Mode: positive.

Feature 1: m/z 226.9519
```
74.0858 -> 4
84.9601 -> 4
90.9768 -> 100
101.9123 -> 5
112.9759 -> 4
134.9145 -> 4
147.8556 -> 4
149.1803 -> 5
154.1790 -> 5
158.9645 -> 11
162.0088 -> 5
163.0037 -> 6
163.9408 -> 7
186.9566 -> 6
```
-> Likely inorganic or metal-containing ion. It comes off at 1.0 min.

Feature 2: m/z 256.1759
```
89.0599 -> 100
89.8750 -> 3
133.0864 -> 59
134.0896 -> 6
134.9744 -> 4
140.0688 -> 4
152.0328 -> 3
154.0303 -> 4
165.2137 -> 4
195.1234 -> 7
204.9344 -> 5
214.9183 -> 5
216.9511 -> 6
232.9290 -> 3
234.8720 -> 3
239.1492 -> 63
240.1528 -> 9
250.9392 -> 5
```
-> [M+NH4]+ of C10H22O6; best candidate, uncertain: pentaethylene glycol, OCCOCCOCCOCCOCCO. This ion alone may not settle the call. It comes off at 1.0 min.
Annotated peaks: 239.1492: C10H23O6+ loss of NH3; 195.1234: C8H19O5+ loss of C2H7NO; 133.0864: C6H13O3+; 89.0599: C4H9O2+

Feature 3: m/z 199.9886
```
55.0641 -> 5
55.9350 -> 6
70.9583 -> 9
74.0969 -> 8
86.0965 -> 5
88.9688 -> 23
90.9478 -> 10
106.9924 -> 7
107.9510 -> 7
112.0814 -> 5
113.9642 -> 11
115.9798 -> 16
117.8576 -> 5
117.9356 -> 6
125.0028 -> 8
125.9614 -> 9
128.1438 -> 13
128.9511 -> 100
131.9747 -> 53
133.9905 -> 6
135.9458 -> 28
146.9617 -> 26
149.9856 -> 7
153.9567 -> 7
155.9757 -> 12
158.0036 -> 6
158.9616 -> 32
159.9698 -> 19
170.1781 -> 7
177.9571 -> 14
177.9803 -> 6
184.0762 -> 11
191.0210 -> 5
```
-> Likely inorganic or metal-containing ion. It comes off at 1.0 min.

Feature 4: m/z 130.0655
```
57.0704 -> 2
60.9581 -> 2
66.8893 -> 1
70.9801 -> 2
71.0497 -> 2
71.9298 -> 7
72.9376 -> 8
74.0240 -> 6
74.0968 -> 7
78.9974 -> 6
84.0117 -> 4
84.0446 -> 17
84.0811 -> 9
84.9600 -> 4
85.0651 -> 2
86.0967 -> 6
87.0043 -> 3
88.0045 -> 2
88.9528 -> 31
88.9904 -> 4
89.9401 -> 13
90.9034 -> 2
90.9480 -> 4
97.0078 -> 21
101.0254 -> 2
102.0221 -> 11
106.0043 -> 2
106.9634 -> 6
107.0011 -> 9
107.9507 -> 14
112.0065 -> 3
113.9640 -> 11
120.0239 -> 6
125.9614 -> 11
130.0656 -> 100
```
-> Ion formula probably C9H8N+. Possibly formed in the source. Much of the strong signal is not assigned to this ion. It comes off at 1.0 min.

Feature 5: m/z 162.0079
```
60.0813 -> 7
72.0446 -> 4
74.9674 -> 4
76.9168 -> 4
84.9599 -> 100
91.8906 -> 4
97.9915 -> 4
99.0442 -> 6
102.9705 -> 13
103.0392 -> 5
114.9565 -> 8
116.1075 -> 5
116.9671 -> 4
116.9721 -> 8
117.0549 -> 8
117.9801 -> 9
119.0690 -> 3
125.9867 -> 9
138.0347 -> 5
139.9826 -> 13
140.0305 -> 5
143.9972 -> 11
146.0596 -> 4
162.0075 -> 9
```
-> Likely inorganic or metal-containing ion. It comes off at 1.1 min.

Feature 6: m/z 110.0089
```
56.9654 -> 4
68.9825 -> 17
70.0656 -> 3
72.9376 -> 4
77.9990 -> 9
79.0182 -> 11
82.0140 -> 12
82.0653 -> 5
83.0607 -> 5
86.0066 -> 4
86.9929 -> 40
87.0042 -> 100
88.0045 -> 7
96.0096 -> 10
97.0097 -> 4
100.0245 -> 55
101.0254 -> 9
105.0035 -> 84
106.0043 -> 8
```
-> Reads as magnesium adduct ion (MgC3H4NO2+). It comes off at 1.1 min.

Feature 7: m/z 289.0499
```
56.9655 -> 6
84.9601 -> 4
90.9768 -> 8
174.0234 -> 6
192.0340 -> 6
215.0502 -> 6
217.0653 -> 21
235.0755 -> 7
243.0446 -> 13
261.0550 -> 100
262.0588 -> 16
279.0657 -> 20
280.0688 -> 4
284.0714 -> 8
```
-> Ion formula probably C18H9O4+. It comes off at 1.1 min.
Annotated peaks: 261.0550: C17H9O3+ loss of CO; 217.0653: C16H9O+ loss of C2O3

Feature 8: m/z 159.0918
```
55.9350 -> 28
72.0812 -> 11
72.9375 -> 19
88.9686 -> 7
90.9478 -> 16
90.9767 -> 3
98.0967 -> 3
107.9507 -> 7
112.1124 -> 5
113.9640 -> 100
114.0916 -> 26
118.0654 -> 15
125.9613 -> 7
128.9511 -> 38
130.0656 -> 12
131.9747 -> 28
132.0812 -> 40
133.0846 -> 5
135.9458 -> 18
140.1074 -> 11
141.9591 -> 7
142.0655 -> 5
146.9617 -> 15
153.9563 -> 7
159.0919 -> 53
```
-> Ion formula probably C10H11N2+. Much of the strong signal is not assigned to this ion. It comes off at 1.1 min.

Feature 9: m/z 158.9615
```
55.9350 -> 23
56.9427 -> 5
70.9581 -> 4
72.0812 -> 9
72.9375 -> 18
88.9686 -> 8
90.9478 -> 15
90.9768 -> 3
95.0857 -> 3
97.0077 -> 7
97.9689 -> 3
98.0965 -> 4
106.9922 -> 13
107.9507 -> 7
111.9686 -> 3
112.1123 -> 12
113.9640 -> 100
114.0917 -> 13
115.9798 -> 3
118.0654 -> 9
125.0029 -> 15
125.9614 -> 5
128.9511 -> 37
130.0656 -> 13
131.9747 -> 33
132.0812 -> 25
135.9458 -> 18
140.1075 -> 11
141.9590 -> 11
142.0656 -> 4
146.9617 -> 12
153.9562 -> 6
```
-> Likely inorganic or metal-containing ion. It comes off at 1.1 min.

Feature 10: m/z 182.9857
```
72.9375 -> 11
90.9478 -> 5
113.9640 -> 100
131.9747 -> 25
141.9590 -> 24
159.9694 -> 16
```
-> Likely inorganic or metal-containing ion. It comes off at 1.1 min.

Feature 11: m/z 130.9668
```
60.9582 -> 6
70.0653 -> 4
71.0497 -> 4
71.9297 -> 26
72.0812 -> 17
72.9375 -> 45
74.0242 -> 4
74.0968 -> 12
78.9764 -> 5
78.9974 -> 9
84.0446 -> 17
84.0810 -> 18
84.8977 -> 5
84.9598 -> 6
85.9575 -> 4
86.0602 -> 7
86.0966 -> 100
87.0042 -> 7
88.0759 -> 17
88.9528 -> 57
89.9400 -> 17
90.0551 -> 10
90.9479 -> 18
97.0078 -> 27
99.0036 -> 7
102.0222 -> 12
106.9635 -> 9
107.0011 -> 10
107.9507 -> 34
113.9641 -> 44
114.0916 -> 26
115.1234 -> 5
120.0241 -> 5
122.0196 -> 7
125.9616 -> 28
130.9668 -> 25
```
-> Reads as iron adduct ion (FeC2H5NO2+). It comes off at 1.2 min.

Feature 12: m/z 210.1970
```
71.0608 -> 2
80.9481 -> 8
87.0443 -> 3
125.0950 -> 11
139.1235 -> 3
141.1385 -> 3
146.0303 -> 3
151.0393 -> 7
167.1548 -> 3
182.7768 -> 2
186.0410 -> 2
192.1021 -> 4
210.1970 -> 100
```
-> Ion formula probably C12H24N3+. The call may need more than this one scan. It comes off at 1.2 min.

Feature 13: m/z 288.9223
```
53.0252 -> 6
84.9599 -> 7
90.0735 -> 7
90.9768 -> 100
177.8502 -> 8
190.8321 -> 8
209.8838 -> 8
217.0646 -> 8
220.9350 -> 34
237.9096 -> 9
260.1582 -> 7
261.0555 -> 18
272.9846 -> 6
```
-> Likely inorganic or metal-containing ion. It comes off at 1.2 min.

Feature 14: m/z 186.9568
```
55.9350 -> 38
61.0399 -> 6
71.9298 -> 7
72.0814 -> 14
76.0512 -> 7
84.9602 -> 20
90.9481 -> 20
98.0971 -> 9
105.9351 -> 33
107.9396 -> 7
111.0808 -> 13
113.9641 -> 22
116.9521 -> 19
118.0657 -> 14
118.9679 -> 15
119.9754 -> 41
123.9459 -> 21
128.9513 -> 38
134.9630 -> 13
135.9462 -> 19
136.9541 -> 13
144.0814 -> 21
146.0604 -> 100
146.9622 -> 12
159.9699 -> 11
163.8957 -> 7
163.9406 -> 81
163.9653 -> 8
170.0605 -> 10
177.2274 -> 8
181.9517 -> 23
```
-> Likely inorganic or metal-containing ion. It comes off at 1.3 min.

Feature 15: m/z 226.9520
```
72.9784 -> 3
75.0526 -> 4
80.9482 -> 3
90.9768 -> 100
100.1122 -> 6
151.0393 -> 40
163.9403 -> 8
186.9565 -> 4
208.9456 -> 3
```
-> Likely inorganic or metal-containing ion. It comes off at 1.4 min.

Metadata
Organism: Homo sapiens
Instrument: Q Exactive
Material: serum
Study: U19 T1000 Serum Untargeted Metabolomics
